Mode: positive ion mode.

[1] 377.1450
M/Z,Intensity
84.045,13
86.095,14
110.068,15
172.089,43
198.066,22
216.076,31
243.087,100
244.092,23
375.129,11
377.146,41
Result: Peaks explained: 216.076 C11H10N3O2+, 198.066 C11H8N3O+, 84.045 C4H6NO+. Likely Riboflavin, Cc1cc2nc3c(=O)[nH]c(=O)nc-3n(CC(O)C(O)C(O)CO)c2cc1C (C17H20N4O6, [M+H]+). Likely class: Pteridines and derivatives. (p = 0.76). Eluted at 139 s.
Chance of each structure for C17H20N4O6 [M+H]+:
Riboflavin, Cc1cc2nc3c(=O)[nH]c(=O)nc-3n(CC(O)C(O)C(O)CO)c2cc1C (76%)
Cc1cc2nc(-c3nnco3)c(=O)n(CC(O)C(O)C(O)CO)c2cc1C (8%)
Cc1cc2nc3[nH]c(=O)n(CC(O)C(O)C(O)CO)c(=O)c3nc2cc1C (8%)
something else (8%)

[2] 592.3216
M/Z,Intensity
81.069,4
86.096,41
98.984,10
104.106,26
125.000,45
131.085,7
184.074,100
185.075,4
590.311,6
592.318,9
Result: [M+H]+ of C28H50NO10P; a weak lead is 2-(prostaglandin H2)-glycero-3-phosphocholine, CCCCCC(O)C=CC1C2CC(OO2)C1CC=CCCCC(=O)OC(CO)COP(=O)([O-])OCC[N+](C)(C)C or something close to it. Likely class: Fatty Acyls. (p = 0.51). Eluted at 158 s.
Chance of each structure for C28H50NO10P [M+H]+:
2-(prostaglandin H2)-glycero-3-phosphocholine, CCCCCC(O)C=CC1C2CC(OO2)C1CC=CCCCC(=O)OC(CO)COP(=O)([O-])OCC[N+](C)(C)C (16%)
2-(prostaglandin E2)-glycero-3-phosphocholine, CCCCCC(O)C=CC1C(O)CC(=O)C1CC=CCCCC(=O)OC(CO)COP(=O)([O-])OCC[N+](C)(C)C (12%)
something else (72%)

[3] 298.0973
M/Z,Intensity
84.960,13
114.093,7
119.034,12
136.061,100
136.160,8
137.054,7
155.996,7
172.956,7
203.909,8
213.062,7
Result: Tentatively 5'-methylthioadenosine, CSCC1OC(n2cnc3c(N)ncnc32)C(O)C1O (C11H15N5O3S, [M+H]+). A better scan would help confirm this. (p = 0.51). Eluted at 87 s.
Chance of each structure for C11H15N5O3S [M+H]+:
5'-methylthioadenosine, CSCC1OC(n2cnc3c(N)ncnc32)C(O)C1O (51%)
CSC1C(O)C(CO)OC1n1cnc2c(N)ncnc21 (4%)
2-(6-aminopurin-9-yl)-5-(2-sulfanylethyl)oxolane-3,4-diol, Nc1ncnc2c1ncn2C1OC(CCS)C(O)C1O (3%)
something else (42%)

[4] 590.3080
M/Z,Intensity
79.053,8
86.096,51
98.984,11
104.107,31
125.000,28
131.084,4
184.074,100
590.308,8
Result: Best ion formula, uncertain: C28H49NO10P+. (p = 0.75). Eluted at 160 s.

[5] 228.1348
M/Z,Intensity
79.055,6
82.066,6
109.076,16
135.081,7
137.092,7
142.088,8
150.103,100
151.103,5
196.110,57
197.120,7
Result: Best ion formula, uncertain: C10H18N3O3+. A better scan would help confirm this. (p = 0.61). Eluted at 130 s.

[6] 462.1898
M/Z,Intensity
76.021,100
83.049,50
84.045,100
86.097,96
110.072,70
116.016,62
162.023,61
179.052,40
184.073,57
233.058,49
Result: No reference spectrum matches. No formula scored well. Fragments with one fitting formula: 86.097 C5H12N+, 84.045 C4H6NO+. Commonly read as 84.045 (glutamate or glutamine fragment), though other structures fit. Eluted at 142 s.

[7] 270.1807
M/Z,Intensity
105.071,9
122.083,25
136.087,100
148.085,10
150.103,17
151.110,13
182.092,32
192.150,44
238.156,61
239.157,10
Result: C13H24N3O3+; most likely C13H23N3O3 as [M+H]+. No structure assigned. (p = 0.82). Eluted at 145 s.

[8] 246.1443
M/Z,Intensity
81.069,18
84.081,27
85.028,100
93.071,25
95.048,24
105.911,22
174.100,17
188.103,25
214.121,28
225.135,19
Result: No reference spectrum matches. Ranked ion formulas (unconfirmed): C10H20N3O4+, score 0.10. Fragments with one fitting formula: 84.081 C5H10N+. Commonly read as 84.081 (lysine or pipecolate immonium), though other structures fit. Eluted at 133 s.

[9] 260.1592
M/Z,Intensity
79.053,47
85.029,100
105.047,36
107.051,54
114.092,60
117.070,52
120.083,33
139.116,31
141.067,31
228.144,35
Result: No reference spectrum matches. No formula scored well. Fragments with one fitting formula: 85.029 C4H5O2+. Eluted at 139 s.

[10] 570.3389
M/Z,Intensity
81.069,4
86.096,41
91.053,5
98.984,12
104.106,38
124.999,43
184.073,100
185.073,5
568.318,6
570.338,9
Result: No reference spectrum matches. No formula scored well. Fragments with one fitting formula: 104.106 C5H14NO+, 86.096 C5H12N+. Commonly read as 104.106 (choline), though other structures fit. Eluted at 162 s.

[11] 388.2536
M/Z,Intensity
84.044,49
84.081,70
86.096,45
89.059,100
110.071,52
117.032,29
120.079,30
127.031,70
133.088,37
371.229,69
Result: Composition C16H38NO9+; not identified further. A better scan would help confirm this. (p = 0.90). Eluted at 139 s.

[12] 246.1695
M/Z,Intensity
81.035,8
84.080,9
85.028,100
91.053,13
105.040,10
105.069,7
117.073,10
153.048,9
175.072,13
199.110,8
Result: Fragments: 91.053 C7H7+, 85.028 C4H5O2+, 84.080 C5H10N+, 81.035 C5H5O+. Best ion formula, uncertain: C12H24NO4+. (p = 0.86). Eluted at 138 s.

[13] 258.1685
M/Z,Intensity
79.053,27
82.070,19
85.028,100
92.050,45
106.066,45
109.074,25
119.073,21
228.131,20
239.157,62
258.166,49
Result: Composition C13H24NO4+; not identified further. A better scan would help confirm this. Eluted at 140 s.

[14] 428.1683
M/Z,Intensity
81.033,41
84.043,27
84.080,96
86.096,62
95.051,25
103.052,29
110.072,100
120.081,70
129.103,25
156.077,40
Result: Best ion formula, uncertain: C21H27NNaO7+. This spectrum alone may not be enough to confirm it. (p = 0.56). Eluted at 138 s.
Chance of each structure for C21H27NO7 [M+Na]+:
Clivoline, C=CC1=CC(C)C(C)(OC(C)=O)C(=O)OCC2=CCN(C)CCC(OC1=O)C2=O (29%)
Clivorine, C=CC1=CC(C)C(C)(OC(C)=O)C(=O)OCC2=CC[N+]3(C)CCC(OC1=O)C23[O-] (3%)
something else (68%)

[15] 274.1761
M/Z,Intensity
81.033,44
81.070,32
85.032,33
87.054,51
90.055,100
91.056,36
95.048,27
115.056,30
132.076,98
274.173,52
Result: Best ion formula, uncertain: C12H24N3O4+. A better scan would help confirm this. (p = 0.82). Eluted at 141 s.

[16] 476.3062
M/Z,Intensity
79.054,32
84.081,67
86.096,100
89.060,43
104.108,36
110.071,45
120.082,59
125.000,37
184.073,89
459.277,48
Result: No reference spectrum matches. No formula scored well. Neutral losses: NH3 to 459.277. Fragments with one fitting formula: 104.108 C5H14NO+, 89.060 C4H9O2+, 86.096 C5H12N+, 84.081 C5H10N+. Commonly read as 104.108 (choline), 89.060 (polyethylene glycol unit), 84.081 (lysine or pipecolate immonium), though other structures fit. Eluted at 141 s.

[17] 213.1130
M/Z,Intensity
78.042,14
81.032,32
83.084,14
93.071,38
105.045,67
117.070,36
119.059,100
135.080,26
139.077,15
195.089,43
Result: Best ion formula, uncertain: C11H17O4+. A better scan would help confirm this. Some main peaks are unassigned, so the spectrum may be mixed. Eluted at 142 s.

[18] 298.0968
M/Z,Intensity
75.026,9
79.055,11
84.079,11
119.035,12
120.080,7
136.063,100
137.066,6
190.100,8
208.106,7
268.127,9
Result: Main product ions: 119.035 C5H3N4+, 84.079 C5H10N+, 79.055 C6H7+. Tentatively 5'-methylthioadenosine, CSCC1OC(n2cnc3c(N)ncnc32)C(O)C1O (C11H15N5O3S, [M+H]+). (p = 0.69). Eluted at 136 s.
Chance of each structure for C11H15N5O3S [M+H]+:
5'-methylthioadenosine, CSCC1OC(n2cnc3c(N)ncnc32)C(O)C1O (69%)
something else (31%)

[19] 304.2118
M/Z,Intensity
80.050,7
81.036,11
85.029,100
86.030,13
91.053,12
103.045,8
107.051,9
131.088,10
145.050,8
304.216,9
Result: Assigned ions: 145.050 C6H9O4+, 91.053 C7H7+, 85.029 C4H5O2+, 80.050 C5H6N+. Best ion formula, uncertain: C15H30NO5+. (p = 0.83). Eluted at 147 s.

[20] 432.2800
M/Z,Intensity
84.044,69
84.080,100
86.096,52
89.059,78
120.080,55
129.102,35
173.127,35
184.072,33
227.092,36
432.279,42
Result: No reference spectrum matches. No formula scored well. Fragments with one fitting formula: 89.059 C4H9O2+, 86.096 C5H12N+, 84.080 C5H10N+, 84.044 C4H6NO+. Commonly read as 89.059 (polyethylene glycol unit), 84.080 (lysine or pipecolate immonium), 84.044 (glutamate or glutamine fragment), though other structures fit. Eluted at 139 s.

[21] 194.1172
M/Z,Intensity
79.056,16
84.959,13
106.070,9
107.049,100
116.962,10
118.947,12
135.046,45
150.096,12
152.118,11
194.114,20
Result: Composition C11H16NO2+; not identified further. Eluted at 127 s.

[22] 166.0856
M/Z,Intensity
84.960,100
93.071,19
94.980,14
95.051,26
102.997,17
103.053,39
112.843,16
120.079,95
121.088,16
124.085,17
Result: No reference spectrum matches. No formula scored well. Neutral losses: CH2O2 to 120.079. Fragments with one fitting formula: 93.071 C7H9+. Eluted at 109 s.

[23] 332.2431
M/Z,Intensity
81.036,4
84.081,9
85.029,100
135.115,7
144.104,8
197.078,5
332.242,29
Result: Best ion formula, uncertain: C17H34NO5+. A better scan would help confirm this. (p = 0.77). Eluted at 153 s.

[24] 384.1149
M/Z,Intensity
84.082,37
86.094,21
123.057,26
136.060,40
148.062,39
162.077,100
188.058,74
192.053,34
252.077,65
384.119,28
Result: Likely S-N6-succinyladenosine, O=C(O)CC(Nc1ncnc2c1ncn2C1OC(CO)C(O)C1O)C(=O)O or a close isomer (C14H17N5O8, [M+H]+). (p = 0.74). Eluted at 126 s.
Chance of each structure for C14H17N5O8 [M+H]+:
S-N6-succinyladenosine, O=C(O)CC(Nc1ncnc2c1ncn2C1OC(CO)C(O)C1O)C(=O)O (48%)
something else (52%)

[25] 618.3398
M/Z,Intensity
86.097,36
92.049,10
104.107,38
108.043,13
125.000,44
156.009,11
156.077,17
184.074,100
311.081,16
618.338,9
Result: Fragments: 156.077 C4H15NO3P+, 125.000 C2H6O4P+, 104.107 C5H14NO+, 86.097 C5H12N+. A weak lead: PC 22:4;O2, C30H52NO10P, [M+H]+. (p = 0.63). Eluted at 155 s.

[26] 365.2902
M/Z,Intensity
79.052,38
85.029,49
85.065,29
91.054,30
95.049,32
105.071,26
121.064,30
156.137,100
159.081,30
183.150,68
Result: Best ion formula, uncertain: C20H37N4O2+. A better scan would help confirm this. (p = 0.89). Eluted at 158 s.

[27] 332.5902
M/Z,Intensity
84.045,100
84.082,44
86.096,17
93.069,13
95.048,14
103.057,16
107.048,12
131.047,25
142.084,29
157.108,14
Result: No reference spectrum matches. No formula scored well. Fragments with one fitting formula: 86.096 C5H12N+, 84.082 C5H10N+, 84.045 C4H6NO+. Commonly read as 86.096 (leucine or isoleucine immonium), 84.082 (lysine or pipecolate immonium), 84.045 (glutamate or glutamine fragment), though other structures fit. Eluted at 133 s.

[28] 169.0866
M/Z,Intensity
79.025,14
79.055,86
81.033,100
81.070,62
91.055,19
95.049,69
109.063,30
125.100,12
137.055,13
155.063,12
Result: C9H13O3+; most likely C9H12O3 as [M+H]+. No structure assigned. (p = 0.85). Eluted at 143 s.

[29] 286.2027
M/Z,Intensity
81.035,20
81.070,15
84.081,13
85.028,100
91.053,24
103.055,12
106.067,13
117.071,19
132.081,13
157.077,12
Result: Best ion formula, uncertain: C15H28NO4+. (p = 0.55). Eluted at 149 s.

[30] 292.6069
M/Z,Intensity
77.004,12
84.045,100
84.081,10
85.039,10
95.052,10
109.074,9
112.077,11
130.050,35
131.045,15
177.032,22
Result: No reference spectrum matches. No formula scored well. Fragments with one fitting formula: 85.039 C3H5N2O+, 84.081 C5H10N+, 84.045 C4H6NO+. Commonly read as 84.045 (glutamate or glutamine fragment), though other structures fit. Eluted at 134 s.

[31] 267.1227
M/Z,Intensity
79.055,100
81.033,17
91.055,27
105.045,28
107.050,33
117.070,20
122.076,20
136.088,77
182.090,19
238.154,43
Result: Best ion formula, uncertain: C14H19O5+. (p = 0.55). Eluted at 146 s.

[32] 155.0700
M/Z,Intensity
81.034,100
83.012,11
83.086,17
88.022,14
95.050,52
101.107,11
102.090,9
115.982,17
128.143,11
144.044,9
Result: Main product ions: 95.050 C6H7O+, 83.086 C6H11+, 83.012 C4H3O2+, 81.034 C5H5O+. C8H11O3+; most likely C8H10O3 as [M+H]+. No structure assigned. (p = 0.83). Eluted at 137 s.
Chance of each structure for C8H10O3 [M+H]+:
methyl 3-(furan-3-yl)propanoate, COC(=O)CCc1ccoc1 (8%)
Furfuryl propionate, CCC(=O)OCc1ccco1 (8%)
furan-3-ylmethyl propanoate, CCC(=O)OCc1ccoc1 (6%)
something else (78%)

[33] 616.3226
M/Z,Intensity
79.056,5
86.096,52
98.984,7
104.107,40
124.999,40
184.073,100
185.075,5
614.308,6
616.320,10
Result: Main product ions: 184.073 C5H15NO4P+, 124.999 C2H6O4P+, 104.107 C5H14NO+, 98.984 H4O4P+, 86.096 C5H12N+. A weak lead: LPC 22:6;O3, C30H50NO10P, [M+H]+. (p = 0.65). Eluted at 157 s.

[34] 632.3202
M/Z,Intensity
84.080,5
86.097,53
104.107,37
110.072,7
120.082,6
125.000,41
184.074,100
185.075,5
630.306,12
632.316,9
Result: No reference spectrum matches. No formula scored well. Fragments with one fitting formula: 104.107 C5H14NO+, 86.097 C5H12N+. Commonly read as 104.107 (choline), though other structures fit. Eluted at 147 s.

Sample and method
Organism: Mus musculus
Instrument: maXis
Preparation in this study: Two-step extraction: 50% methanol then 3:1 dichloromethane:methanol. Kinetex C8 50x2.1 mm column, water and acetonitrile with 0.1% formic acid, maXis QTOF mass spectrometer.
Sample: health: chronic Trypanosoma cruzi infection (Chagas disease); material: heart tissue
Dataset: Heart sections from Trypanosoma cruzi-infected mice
